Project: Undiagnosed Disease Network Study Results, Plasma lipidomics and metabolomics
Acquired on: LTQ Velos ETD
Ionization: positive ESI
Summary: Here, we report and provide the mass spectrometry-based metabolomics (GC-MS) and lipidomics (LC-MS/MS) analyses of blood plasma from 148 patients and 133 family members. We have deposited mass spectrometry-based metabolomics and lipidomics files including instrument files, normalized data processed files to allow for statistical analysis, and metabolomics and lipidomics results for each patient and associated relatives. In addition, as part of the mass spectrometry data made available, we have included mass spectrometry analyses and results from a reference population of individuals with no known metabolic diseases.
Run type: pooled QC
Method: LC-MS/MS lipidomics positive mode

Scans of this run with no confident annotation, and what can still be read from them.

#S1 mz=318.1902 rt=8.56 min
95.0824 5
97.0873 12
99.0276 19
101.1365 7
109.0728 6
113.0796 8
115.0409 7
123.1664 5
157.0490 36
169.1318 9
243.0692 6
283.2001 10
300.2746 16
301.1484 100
The ion is C15H28NO6+. A better scan would help confirm this. Some main peaks are unassigned, so the spectrum may be mixed.

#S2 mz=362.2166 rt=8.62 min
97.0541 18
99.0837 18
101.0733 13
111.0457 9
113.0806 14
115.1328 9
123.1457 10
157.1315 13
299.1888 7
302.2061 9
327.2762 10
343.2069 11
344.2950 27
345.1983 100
The ion is C17H32NO7+. A better scan would help confirm this. Some main peaks are unassigned, so the spectrum may be mixed.

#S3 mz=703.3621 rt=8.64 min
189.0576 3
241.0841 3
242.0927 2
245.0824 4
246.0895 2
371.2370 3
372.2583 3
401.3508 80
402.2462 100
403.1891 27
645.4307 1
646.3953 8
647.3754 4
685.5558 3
Tentative composition C35H59O10P2+. What was isolated is the M+2 isotope of that ion.

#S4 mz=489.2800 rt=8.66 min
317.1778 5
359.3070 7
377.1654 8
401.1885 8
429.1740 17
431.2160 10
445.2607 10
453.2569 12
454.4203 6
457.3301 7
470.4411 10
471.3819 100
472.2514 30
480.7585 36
Tentative composition C26H42NaO7+. A better scan would help confirm this.

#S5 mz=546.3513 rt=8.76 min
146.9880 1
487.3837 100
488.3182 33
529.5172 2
The ion is C26H54NNaO7P+. A better scan would help confirm this.

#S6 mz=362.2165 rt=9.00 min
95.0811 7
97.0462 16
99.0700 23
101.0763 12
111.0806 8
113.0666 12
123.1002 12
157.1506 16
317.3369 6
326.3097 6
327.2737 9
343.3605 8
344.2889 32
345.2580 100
The ion is C17H32NO7+. A better scan would help confirm this. Some main peaks are unassigned, so the spectrum may be mixed.

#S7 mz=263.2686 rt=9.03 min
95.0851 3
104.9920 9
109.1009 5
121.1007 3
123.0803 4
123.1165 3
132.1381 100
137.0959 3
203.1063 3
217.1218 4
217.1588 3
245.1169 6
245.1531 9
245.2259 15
Tentative composition C14H35N2O2+. Estimated probability 0.74.
Fragment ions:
  109.1009 C8H13+
  132.1381 C7H18NO+

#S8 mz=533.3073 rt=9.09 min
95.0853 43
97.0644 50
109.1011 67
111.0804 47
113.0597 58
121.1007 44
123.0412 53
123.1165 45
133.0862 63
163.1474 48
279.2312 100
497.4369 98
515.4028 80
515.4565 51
Tentative composition C30H45O8+. A better scan would help confirm this. Estimated probability 0.70.
Fragment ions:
  95.0853 C7H11+
  97.0644 C6H9O+
  109.1011 C8H13+
  111.0804 C7H11O+
  113.0597 C6H9O2+
  121.1007 C9H13+
  123.1165 C9H15+
  163.1474 C12H19+
  279.2312 C18H31O2+

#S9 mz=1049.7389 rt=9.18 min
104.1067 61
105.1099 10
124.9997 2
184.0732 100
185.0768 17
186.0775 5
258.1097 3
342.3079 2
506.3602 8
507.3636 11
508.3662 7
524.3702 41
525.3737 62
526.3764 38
Tentative composition C52H109N2O14P2+. What was isolated is the M+2 isotope of that ion. Estimated probability 0.70.

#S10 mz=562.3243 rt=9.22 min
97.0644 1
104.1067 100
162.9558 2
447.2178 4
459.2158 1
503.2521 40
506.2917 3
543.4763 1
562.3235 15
Tentatively the lipid LPC 18:0 (C26H54NO7P, [M+K]+). Estimated probability 0.69.
Fragment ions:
  104.1067 C5H14NO+
  503.2521 C23H45KO7P+ (C3H9N lost)
  562.3235 C26H54KNO7P+ (precursor)

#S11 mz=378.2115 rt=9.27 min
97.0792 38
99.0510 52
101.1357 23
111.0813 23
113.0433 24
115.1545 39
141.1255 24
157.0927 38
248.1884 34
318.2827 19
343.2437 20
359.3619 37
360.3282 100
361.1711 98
Not annotated.

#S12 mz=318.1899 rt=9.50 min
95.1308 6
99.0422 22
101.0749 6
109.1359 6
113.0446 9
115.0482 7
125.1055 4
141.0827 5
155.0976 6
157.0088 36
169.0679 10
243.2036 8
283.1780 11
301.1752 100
The ion is C15H28NO6+. A better scan would help confirm this. Some main peaks are unassigned, so the spectrum may be mixed.

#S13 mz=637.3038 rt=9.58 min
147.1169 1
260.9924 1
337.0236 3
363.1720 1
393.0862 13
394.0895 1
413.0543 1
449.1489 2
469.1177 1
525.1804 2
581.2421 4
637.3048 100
Losses from the precursor: C4H8 to 581.2421. Low-mass fragments fit 147.1169 C11H15+.

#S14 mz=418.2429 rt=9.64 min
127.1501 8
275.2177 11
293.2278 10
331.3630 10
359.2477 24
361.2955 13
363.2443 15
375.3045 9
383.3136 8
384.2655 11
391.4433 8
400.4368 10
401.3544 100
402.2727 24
Tentative composition C20H36NO8+. A better scan would help confirm this. Some main peaks are unassigned, so the spectrum may be mixed.

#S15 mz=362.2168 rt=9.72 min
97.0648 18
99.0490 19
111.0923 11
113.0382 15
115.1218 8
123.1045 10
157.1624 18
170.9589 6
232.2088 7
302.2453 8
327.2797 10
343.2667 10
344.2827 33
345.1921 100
The ion is C17H32NO7+. A better scan would help confirm this.
